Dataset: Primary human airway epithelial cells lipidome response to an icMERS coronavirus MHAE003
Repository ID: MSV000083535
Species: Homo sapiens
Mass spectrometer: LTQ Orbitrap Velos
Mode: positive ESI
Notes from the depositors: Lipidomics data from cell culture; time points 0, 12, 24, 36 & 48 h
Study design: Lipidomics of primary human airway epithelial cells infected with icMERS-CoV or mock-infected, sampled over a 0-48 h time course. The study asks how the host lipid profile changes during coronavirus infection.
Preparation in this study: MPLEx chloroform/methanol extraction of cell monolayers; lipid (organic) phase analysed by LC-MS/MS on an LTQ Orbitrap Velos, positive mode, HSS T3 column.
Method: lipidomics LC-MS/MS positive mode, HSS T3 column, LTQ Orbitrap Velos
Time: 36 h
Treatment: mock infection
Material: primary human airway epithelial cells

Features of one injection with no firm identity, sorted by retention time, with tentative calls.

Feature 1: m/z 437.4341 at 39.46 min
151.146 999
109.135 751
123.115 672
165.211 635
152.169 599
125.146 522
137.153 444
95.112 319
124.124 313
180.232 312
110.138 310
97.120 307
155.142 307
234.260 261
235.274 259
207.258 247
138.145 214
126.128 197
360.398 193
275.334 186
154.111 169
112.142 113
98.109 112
Composition C29H57O2+; not identified further. A better scan would help confirm this. Some main peaks are unassigned, so the spectrum may be mixed.

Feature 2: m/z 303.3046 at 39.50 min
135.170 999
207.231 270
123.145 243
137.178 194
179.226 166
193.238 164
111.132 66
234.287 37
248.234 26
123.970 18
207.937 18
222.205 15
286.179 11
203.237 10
Composition C22H39+; not identified further. A better scan would help confirm this. Some main peaks are unassigned, so the spectrum may be mixed.

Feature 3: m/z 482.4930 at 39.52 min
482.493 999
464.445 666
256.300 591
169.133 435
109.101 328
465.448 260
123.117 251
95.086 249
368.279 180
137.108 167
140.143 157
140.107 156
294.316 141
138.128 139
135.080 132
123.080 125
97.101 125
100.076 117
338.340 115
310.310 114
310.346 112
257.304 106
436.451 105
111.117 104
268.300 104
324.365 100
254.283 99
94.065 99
Precursor loses C2H6O to 436.451. Fragments with one fitting formula: 140.143 C9H18N+, 138.128 C9H16N+, 137.108 C8H13N2+, 123.117 C9H15+, 111.117 C8H15+, 109.101 C8H13+, 97.101 C7H13+, 95.086 C7H11+, 94.065 C6H8N+.

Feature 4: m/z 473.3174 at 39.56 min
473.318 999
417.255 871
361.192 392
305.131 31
C29H46O3P+; most likely C29H45O3P as [M+H]+. No structure assigned. Class: Benzene and substituted derivatives. (p = 0.70).
Assigned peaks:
361.192 C21H30O3P+
417.255 C25H38O3P+
473.318 precursor
Ranked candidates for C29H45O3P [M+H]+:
CC(C)(C)c1ccc(OP(C)(=O)Oc2ccc(C(C)(C)C)cc2C(C)(C)C)c(C(C)(C)C)c1 (0.30)
bis(2,4-ditert-butylphenyl) methyl phosphite, COP(Oc1ccc(C(C)(C)C)cc1C(C)(C)C)Oc1ccc(C(C)(C)C)cc1C(C)(C)C (0.11)
Cc1cc(C(C)(C)C)c(OP(O)Oc2ccc(C(C)(C)C)cc2C(C)(C)C)c(C(C)(C)C)c1 (0.04)
Cc1cc(C(C)(C)C)cc(C(C)(C)C)c1OP(O)Oc1ccc(C(C)(C)C)cc1C(C)(C)C (0.03)
something else (0.52)

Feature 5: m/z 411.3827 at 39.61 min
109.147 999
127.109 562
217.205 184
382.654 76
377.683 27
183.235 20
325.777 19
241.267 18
Tentative composition C26H51O3+. A better scan would help confirm this. Some main peaks are unassigned, so the spectrum may be mixed.

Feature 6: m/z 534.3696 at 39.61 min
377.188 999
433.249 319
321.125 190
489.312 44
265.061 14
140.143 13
Candidate ion formulas, none certain: C31H53NO4P+ 0.24.

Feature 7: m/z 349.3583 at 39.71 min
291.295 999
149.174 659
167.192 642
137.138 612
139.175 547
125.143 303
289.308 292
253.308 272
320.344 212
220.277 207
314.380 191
Tentative composition C23H45N2+. A better scan would help confirm this. Some main peaks are unassigned, so the spectrum may be mixed.

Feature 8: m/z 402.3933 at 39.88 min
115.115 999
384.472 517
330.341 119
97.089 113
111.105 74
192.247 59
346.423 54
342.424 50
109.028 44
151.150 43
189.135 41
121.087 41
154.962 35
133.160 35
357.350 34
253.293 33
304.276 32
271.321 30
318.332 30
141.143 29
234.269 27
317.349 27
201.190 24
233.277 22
Tentative composition C24H52NO3+. A better scan would help confirm this. Some main peaks are unassigned, so the spectrum may be mixed.

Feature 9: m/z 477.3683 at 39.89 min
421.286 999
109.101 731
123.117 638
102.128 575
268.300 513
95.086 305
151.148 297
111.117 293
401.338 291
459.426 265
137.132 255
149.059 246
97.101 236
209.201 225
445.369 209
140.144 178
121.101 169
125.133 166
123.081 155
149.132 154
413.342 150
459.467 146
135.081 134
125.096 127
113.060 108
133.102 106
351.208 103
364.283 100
Fragments with one fitting formula: 151.148 C11H19+, 140.144 C9H18N+, 137.132 C10H17+, 133.102 C10H13+, 125.133 C9H17+, 123.117 C9H15+, 121.101 C9H13+, 111.117 C8H15+, 109.101 C8H13+, 102.128 C6H16N+, 97.101 C7H13+, 95.086 C7H11+.

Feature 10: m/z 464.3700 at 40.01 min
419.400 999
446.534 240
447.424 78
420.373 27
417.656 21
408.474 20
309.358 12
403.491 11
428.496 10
Tentative composition C28H50NO4+. A better scan would help confirm this. Some main peaks are unassigned, so the spectrum may be mixed.

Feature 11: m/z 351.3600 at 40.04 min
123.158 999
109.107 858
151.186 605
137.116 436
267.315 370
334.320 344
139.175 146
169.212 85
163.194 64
Tentative composition C24H47O+. A better scan would help confirm this. Some main peaks are unassigned, so the spectrum may be mixed.

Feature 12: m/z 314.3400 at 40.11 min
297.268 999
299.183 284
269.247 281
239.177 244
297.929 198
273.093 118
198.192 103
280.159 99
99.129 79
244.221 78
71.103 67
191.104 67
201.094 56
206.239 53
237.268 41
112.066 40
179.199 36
Tentative composition C20H44NO+. A better scan would help confirm this. Some main peaks are unassigned, so the spectrum may be mixed.

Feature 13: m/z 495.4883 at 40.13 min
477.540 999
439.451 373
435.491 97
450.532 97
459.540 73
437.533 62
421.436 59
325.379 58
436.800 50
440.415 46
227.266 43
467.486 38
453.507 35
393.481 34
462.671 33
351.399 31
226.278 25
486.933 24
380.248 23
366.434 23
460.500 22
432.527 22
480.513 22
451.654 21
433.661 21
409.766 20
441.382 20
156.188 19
Tentative composition C31H63N2O2+. A better scan would help confirm this.

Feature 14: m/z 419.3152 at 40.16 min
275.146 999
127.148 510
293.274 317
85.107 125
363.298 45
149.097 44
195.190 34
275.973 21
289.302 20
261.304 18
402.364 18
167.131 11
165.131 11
Composition C26H43O4+; not identified further. A better scan would help confirm this. Some main peaks are unassigned, so the spectrum may be mixed.

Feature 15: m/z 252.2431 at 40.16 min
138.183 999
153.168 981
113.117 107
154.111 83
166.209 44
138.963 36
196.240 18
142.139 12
Composition C15H30N3+; not identified further. A better scan would help confirm this. Some main peaks are unassigned, so the spectrum may be mixed.
